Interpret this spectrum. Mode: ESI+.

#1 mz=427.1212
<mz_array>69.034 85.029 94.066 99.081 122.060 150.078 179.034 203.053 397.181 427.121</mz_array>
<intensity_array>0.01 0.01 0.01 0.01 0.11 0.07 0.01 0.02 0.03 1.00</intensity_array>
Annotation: Low-mass fragments fit 150.078 C6H8N5+, 122.060 C7H8NO+, 99.081 C6H11O+, 94.066 C6H8N+, 85.029 C4H5O2+. Energy setting: 27.5.

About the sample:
Species named by the depositors: Lygodium japonicum
Acquired on: Q Exactive
Title: Reference metabolome of Lygodium japonicum, several tissues, redundant spectra removed
